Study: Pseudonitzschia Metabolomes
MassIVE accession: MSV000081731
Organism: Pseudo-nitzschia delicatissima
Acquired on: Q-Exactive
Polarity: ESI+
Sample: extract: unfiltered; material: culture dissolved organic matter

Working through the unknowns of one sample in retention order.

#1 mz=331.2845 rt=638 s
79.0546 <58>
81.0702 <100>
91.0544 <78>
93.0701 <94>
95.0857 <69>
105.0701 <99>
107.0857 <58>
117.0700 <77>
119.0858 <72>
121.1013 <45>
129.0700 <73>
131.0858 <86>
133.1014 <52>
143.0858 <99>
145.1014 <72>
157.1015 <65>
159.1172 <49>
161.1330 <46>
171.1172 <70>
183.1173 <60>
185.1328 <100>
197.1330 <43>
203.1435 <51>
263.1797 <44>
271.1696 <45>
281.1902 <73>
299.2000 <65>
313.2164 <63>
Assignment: Best ion formula, uncertain: C19H39O4+.
Peak formulas, by exact mass: 79.0546 C6H7+ | 81.0702 C6H9+ | 91.0544 C7H7+ | 93.0701 C7H9+ | 95.0857 C7H11+ | 105.0701 C8H9+ | 107.0857 C8H11+ | 117.0700 C9H9+ | 119.0858 C9H11+ | 121.1013 C9H13+ | 131.0858 C10H11+ | 133.1014 C10H13+ (loss of C9H26O4) | 145.1014 C11H13+ (loss of C8H26O4) | 159.1172 C12H15+ (loss of C7H24O4) | 161.1330 C12H17+ (loss of C7H22O4)

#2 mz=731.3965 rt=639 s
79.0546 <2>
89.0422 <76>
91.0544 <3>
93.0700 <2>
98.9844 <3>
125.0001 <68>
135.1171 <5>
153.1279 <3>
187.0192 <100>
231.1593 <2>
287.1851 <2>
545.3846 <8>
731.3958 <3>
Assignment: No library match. Ranked ion formulas (unconfirmed): C42H60NaO7S+ (score 0.10, explains 100%). Fragments with one fitting formula: 135.1171 C10H15+.

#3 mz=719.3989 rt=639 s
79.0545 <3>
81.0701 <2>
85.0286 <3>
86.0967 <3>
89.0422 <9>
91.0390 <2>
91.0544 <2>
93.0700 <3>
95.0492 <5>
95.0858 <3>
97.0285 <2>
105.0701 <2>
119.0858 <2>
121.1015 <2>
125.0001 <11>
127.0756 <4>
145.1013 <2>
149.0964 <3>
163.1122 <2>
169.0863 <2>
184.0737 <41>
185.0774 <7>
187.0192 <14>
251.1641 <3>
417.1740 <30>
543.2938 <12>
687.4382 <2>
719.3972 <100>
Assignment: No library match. Formula: undetermined. Fragments with one fitting formula: 169.0863 C9H13O3+, 163.1122 C11H15O+, 149.0964 C10H13O+, 145.1013 C11H13+, 127.0756 C7H11O2+, 121.1015 C9H13+, 105.0701 C8H9+, 97.0285 C5H5O2+, 95.0858 C7H11+, 95.0492 C6H7O+, 93.0700 C7H9+, 91.0544 C7H7+, 86.0967 C5H12N+, 85.0286 C4H5O2+, 79.0545 C6H7+.

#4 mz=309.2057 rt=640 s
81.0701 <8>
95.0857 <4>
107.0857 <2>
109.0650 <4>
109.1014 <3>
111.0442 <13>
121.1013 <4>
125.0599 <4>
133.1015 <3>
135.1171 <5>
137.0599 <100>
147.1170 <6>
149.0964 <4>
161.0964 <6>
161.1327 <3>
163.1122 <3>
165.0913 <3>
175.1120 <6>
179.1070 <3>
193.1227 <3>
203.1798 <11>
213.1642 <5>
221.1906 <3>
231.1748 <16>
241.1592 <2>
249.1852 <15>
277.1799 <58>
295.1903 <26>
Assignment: Ion C18H29O4+, likely [M+H]+ of C18H28O4; structure open.
Peak formulas, by exact mass: 81.0701 C6H9+ | 111.0442 C6H7O2+ (loss of C12H22O2) | 135.1171 C10H15+ (loss of C8H14O4) | 137.0599 C8H9O2+ (loss of C10H20O2) | 147.1170 C11H15+ (loss of C7H14O4) | 149.0964 C10H13O+ (loss of C8H16O3) | 161.0964 C11H13O+ (loss of C7H16O3) | 175.1120 C12H15O+ (loss of C6H14O3) | 203.1798 C15H23+ (loss of C3H6O4) | 213.1642 C16H21+ (loss of C2H8O4) | 231.1748 C16H23O+ (loss of C2H6O3) | 249.1852 C16H25O2+ (loss of C2H4O2) | 277.1799 C17H25O3+ (loss of CH4O) | 295.1903 C17H27O4+ (loss of CH2)

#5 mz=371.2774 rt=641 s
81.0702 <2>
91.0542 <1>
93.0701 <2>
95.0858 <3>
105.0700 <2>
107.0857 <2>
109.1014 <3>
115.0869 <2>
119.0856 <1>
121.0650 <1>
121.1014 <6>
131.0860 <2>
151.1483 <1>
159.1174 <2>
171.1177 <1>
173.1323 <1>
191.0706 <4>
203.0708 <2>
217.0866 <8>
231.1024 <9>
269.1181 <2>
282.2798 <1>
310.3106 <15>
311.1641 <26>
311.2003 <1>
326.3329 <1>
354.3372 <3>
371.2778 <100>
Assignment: Composition C19H40NaO5+; not identified further. Another ion of the same compound would help confirm this.

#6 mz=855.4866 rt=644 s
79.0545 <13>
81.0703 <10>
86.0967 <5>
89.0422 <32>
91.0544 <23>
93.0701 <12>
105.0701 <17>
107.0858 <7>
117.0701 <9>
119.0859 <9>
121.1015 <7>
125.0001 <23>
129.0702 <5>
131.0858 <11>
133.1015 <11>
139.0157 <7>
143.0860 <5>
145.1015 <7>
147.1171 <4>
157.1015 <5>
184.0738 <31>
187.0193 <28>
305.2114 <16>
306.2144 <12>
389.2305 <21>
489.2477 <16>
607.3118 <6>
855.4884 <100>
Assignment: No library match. Formula: undetermined. Fragments with one fitting formula: 157.1015 C12H13+, 147.1171 C11H15+, 145.1015 C11H13+, 143.0860 C11H11+, 133.1015 C10H13+, 131.0858 C10H11+, 129.0702 C10H9+, 121.1015 C9H13+, 119.0859 C9H11+, 117.0701 C9H9+, 107.0858 C8H11+, 105.0701 C8H9+, 93.0701 C7H9+, 91.0544 C7H7+, 86.0967 C5H12N+, 81.0703 C6H9+, 79.0545 C6H7+.

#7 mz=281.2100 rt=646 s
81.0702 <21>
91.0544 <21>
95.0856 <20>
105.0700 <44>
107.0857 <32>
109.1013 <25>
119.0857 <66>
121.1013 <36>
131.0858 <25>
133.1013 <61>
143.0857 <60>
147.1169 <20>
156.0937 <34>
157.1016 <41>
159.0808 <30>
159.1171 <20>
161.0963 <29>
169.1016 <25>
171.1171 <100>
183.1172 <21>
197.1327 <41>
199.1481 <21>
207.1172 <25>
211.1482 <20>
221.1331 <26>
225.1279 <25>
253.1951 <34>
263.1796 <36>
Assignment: Ion C17H29O3+, likely [M+H]+ of C17H28O3; structure open.
Peak formulas, by exact mass: 81.0702 C6H9+ | 91.0544 C7H7+ (loss of C10H22O3) | 95.0856 C7H11+ (loss of C10H18O3) | 105.0700 C8H9+ (loss of C9H20O3) | 107.0857 C8H11+ (loss of C9H18O3) | 109.1013 C8H13+ (loss of C9H16O3) | 119.0857 C9H11+ (loss of C8H18O3) | 121.1013 C9H13+ (loss of C8H16O3) | 131.0858 C10H11+ (loss of C7H18O3) | 133.1013 C10H13+ (loss of C7H16O3) | 143.0857 C11H11+ (loss of C6H18O3) | 147.1169 C11H15+ (loss of C6H14O3) | 183.1172 C14H15+ (loss of C3H14O3) | 197.1327 C15H17+ (loss of C2H12O3) | 199.1481 C15H19+ (loss of C2H10O3) | 211.1482 C16H19+ (loss of CH10O3)

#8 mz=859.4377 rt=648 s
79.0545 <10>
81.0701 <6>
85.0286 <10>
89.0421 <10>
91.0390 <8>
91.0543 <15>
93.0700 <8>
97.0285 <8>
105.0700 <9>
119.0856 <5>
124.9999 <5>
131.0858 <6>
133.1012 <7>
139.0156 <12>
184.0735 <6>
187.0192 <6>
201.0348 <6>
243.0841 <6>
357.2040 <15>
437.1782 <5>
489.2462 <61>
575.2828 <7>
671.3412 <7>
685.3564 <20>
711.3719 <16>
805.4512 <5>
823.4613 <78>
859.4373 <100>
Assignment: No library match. Formula: undetermined. Neutral losses: HCl to 823.4613. Fragments with one fitting formula: 133.1012 C10H13+, 131.0858 C10H11+, 119.0856 C9H11+, 105.0700 C8H9+, 97.0285 C5H5O2+, 93.0700 C7H9+, 91.0543 C7H7+, 91.0390 C3H7O3+, 85.0286 C4H5O2+, 81.0701 C6H9+, 79.0545 C6H7+.

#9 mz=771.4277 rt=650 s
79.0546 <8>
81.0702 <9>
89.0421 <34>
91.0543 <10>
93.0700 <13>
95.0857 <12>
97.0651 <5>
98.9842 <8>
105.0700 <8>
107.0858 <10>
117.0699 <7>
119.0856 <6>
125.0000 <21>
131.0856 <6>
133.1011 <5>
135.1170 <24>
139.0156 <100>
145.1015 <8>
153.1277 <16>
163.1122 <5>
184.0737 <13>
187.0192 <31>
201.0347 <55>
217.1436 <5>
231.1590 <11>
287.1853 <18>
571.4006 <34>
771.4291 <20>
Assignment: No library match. Formula: undetermined. Fragments with one fitting formula: 163.1122 C11H15O+, 153.1277 C10H17O+, 145.1015 C11H13+, 135.1170 C10H15+, 133.1011 C10H13+, 131.0856 C10H11+, 119.0856 C9H11+, 117.0699 C9H9+, 107.0858 C8H11+, 105.0700 C8H9+, 95.0857 C7H11+, 93.0700 C7H9+, 91.0543 C7H7+, 81.0702 C6H9+, 79.0546 C6H7+.

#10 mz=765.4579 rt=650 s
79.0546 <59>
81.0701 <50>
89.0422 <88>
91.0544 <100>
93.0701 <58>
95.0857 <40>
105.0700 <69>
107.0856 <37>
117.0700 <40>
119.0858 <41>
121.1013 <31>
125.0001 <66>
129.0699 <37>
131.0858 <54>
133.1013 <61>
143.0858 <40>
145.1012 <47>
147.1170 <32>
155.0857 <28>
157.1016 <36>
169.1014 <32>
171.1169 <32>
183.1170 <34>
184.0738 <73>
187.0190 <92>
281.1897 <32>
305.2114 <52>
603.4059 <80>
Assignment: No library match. Formula: undetermined. Neutral losses: C6H10O5 to 603.4059. Fragments with one fitting formula: 171.1169 C13H15+, 169.1014 C13H13+, 157.1016 C12H13+, 155.0857 C12H11+, 147.1170 C11H15+, 145.1012 C11H13+, 143.0858 C11H11+, 133.1013 C10H13+, 131.0858 C10H11+, 129.0699 C10H9+, 121.1013 C9H13+, 119.0858 C9H11+, 117.0700 C9H9+, 107.0856 C8H11+, 105.0700 C8H9+, 95.0857 C7H11+, 93.0701 C7H9+, 91.0544 C7H7+, 81.0701 C6H9+, 79.0546 C6H7+.

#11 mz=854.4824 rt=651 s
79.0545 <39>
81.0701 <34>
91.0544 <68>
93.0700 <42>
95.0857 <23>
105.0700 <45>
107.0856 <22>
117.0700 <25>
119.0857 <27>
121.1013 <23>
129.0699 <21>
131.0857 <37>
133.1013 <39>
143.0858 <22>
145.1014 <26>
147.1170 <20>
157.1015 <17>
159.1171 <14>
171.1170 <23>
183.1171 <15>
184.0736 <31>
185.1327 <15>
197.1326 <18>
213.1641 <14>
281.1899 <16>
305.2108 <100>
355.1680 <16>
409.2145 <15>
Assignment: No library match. Formula: undetermined. Fragments with one fitting formula: 171.1170 C13H15+, 159.1171 C12H15+, 157.1015 C12H13+, 147.1170 C11H15+, 145.1014 C11H13+, 143.0858 C11H11+, 133.1013 C10H13+, 131.0857 C10H11+, 129.0699 C10H9+, 121.1013 C9H13+, 119.0857 C9H11+, 117.0700 C9H9+, 107.0856 C8H11+, 105.0700 C8H9+, 95.0857 C7H11+, 93.0700 C7H9+, 91.0544 C7H7+, 81.0701 C6H9+, 79.0545 C6H7+.

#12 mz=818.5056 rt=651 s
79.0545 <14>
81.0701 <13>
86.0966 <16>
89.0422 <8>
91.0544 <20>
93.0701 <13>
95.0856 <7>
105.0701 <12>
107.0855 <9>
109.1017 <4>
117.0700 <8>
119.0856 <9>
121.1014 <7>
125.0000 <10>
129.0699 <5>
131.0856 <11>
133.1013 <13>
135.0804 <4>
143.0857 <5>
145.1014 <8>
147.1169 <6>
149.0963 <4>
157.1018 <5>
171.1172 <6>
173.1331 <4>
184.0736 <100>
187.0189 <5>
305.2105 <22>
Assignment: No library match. Formula: undetermined. Fragments with one fitting formula: 171.1172 C13H15+, 147.1169 C11H15+, 145.1014 C11H13+, 133.1013 C10H13+, 131.0856 C10H11+, 129.0699 C10H9+, 121.1014 C9H13+, 119.0856 C9H11+, 117.0700 C9H9+, 107.0855 C8H11+, 105.0701 C8H9+, 95.0856 C7H11+, 93.0701 C7H9+, 91.0544 C7H7+, 86.0966 C5H12N+, 81.0701 C6H9+, 79.0545 C6H7+.

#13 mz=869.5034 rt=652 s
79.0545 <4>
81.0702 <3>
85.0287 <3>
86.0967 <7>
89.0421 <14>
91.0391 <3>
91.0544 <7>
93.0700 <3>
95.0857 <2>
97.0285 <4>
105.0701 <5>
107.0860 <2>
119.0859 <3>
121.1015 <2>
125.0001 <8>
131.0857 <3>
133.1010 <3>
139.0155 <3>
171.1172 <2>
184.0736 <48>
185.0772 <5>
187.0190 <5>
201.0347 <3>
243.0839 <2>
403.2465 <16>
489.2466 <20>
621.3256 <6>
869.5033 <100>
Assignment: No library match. Formula: undetermined. Fragments with one fitting formula: 133.1010 C10H13+, 131.0857 C10H11+, 119.0859 C9H11+, 105.0701 C8H9+, 97.0285 C5H5O2+, 93.0700 C7H9+, 91.0544 C7H7+, 91.0391 C3H7O3+, 86.0967 C5H12N+, 85.0287 C4H5O2+, 81.0702 C6H9+, 79.0545 C6H7+.

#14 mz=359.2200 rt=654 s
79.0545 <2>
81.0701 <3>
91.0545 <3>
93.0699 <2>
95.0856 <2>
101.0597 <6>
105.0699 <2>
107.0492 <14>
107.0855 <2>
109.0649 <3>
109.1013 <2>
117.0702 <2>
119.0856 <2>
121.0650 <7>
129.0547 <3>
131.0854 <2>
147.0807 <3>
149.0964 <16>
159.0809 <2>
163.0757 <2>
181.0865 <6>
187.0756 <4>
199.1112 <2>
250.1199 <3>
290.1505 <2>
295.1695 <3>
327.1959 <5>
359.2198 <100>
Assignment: Ion C20H32NaO4+, likely [M+Na]+ of C20H32O4; structure open. Another ion of the same compound would help confirm this.
Peak formulas, by exact mass: 79.0545 C6H7+ | 81.0701 C6H9+ | 91.0545 C7H7+ | 93.0699 C7H9+ | 95.0856 C7H11+ | 101.0597 C5H9O2+ | 105.0699 C8H9+ | 107.0492 C7H7O+ | 107.0855 C8H11+ | 109.0649 C7H9O+ | 109.1013 C8H13+ | 117.0702 C9H9+ | 119.0856 C9H11+ | 121.0650 C8H9O+ | 129.0547 C6H9O3+ | 131.0854 C10H11+ | 147.0807 C10H11O+ | 149.0964 C10H13O+ | 159.0809 C11H11O+ | 163.0757 C10H11O2+ (loss of C10H21NaO2) | 181.0865 C10H13O3+ (loss of C10H19NaO) | 187.0756 C12H11O2+ (loss of C8H21NaO2) | 359.2198 precursor

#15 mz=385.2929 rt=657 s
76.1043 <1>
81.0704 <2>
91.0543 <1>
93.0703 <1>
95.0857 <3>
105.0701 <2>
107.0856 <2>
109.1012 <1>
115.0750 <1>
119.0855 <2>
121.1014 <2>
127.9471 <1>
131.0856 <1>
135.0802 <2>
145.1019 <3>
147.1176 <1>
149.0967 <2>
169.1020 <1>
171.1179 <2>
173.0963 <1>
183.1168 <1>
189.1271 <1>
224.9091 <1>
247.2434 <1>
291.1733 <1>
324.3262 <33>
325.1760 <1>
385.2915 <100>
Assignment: Composition C20H42NaO5+; not identified further. Another ion of the same compound would help confirm this.

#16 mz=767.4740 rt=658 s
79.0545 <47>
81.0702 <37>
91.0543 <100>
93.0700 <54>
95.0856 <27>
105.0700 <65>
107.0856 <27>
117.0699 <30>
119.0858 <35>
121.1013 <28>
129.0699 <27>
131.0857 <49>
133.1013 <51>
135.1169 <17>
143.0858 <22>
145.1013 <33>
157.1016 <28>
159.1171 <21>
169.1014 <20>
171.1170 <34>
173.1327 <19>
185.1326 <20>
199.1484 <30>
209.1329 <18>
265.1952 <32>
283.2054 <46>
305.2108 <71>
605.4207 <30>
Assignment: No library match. Formula: undetermined. Neutral losses: C6H10O5 to 605.4207. Fragments with one fitting formula: 173.1327 C13H17+, 171.1170 C13H15+, 169.1014 C13H13+, 159.1171 C12H15+, 157.1016 C12H13+, 145.1013 C11H13+, 143.0858 C11H11+, 135.1169 C10H15+, 133.1013 C10H13+, 131.0857 C10H11+, 129.0699 C10H9+, 121.1013 C9H13+, 119.0858 C9H11+, 117.0699 C9H9+, 107.0856 C8H11+, 105.0700 C8H9+, 95.0856 C7H11+, 93.0700 C7H9+, 91.0543 C7H7+, 81.0702 C6H9+, 79.0545 C6H7+.

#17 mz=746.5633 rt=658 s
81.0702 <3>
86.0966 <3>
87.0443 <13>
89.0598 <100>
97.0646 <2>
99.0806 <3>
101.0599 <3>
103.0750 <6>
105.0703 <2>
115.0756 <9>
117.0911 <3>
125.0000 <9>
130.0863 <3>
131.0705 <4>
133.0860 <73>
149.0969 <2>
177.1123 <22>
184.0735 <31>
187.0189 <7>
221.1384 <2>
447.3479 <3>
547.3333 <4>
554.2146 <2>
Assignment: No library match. Formula: undetermined. Fragments with one fitting formula: 133.0860 C6H13O3+, 115.0756 C6H11O2+, 89.0598 C4H9O2+, 87.0443 C4H7O2+.

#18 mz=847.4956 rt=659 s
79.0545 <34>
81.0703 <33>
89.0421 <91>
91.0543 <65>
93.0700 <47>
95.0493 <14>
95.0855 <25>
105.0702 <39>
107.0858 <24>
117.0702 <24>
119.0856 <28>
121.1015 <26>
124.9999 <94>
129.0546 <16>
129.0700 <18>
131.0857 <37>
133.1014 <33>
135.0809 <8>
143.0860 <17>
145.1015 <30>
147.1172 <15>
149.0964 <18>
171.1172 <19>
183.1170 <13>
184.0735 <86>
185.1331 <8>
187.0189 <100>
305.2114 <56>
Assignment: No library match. Formula: undetermined. Fragments with one fitting formula: 171.1172 C13H15+, 149.0964 C10H13O+, 147.1172 C11H15+, 145.1015 C11H13+, 143.0860 C11H11+, 135.0809 C9H11O+, 133.1014 C10H13+, 131.0857 C10H11+, 129.0700 C10H9+, 129.0546 C6H9O3+, 121.1015 C9H13+, 119.0856 C9H11+, 117.0702 C9H9+, 107.0858 C8H11+, 105.0702 C8H9+, 95.0855 C7H11+, 95.0493 C6H7O+, 93.0700 C7H9+, 91.0543 C7H7+, 81.0703 C6H9+, 79.0545 C6H7+.

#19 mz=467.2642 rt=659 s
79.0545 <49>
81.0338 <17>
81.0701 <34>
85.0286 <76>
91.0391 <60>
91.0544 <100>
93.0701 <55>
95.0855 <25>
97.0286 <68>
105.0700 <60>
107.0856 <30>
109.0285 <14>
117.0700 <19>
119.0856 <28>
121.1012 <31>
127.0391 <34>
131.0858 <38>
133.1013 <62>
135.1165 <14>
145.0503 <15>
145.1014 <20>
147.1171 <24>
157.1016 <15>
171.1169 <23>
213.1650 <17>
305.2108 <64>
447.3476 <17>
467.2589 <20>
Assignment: Probably MGMG 16:4, C25H40O9, as [M+H-H2O]+.
Peak formulas, by exact mass: 79.0545 C6H7+ | 81.0338 C5H5O+ | 81.0701 C6H9+ | 85.0286 C4H5O2+ | 91.0391 C3H7O3+ | 91.0544 C7H7+ | 93.0701 C7H9+ | 95.0855 C7H11+ | 97.0286 C5H5O2+ | 105.0700 C8H9+ | 107.0856 C8H11+ | 109.0285 C6H5O2+ | 117.0700 C9H9+ | 119.0856 C9H11+ | 121.1012 C9H13+ | 127.0391 C6H7O3+ | 131.0858 C10H11+ | 133.1013 C10H13+ | 135.1165 C10H15+ | 145.0503 C6H9O4+ | 145.1014 C11H13+ | 147.1171 C11H15+ | 157.1016 C12H13+ | 171.1169 C13H15+ | 213.1650 C16H21+ | 305.2108 C19H29O3+ (loss of C6H10O5)
